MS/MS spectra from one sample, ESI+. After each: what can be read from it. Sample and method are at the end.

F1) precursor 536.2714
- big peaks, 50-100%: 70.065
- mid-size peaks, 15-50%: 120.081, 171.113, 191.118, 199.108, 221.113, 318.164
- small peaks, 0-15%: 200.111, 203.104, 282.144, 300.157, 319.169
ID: Ion C25H38N5O8+, likely [M+H]+ of C25H37N5O8; structure open. This scan alone may not settle the call. tR 2.4 min.
Peak formulas, by exact mass: 70.065: C4H8N+; 120.081: C8H10N+; 171.113: C8H15N2O2+; 191.118: C11H15N2O+; 199.108: C9H15N2O3+; 221.113: C8H17N2O5+; 282.144: C13H20N3O4+

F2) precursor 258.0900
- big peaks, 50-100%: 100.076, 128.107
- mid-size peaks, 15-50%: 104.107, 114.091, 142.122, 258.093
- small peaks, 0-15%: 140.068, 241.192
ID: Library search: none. Tentative formulas, best first: C10H16N3O3S+, score 0.34. Low-mass fragments fit 142.122 C8H16NO+, 128.107 C7H14NO+, 114.091 C6H12NO+, 104.107 C5H14NO+, 100.076 C5H10NO+. Commonly read as 104.107 (choline), though other structures fit. tR 0.5 min.

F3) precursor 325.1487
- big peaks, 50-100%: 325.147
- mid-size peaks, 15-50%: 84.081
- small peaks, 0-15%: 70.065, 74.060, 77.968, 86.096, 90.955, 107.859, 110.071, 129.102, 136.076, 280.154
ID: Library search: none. Formula: undetermined. Low-mass fragments fit 136.076 C8H10NO+, 110.071 C5H8N3+, 86.096 C5H12N+, 84.081 C5H10N+, 74.060 C3H8NO+, 70.065 C4H8N+. Commonly read as 136.076 (tyrosine immonium), 110.071 (histidine immonium), 86.096 (leucine or isoleucine immonium), though other structures fit. tR 0.5 min.

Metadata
Organism or sample type: Rattus norvegicus
Acquired on: Q Exactive
Method: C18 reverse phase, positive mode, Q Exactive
Setting: site NY
Material: cecum
Extract: 50% MeOH
Project: CMI - SEED - Cecum Metabolomics
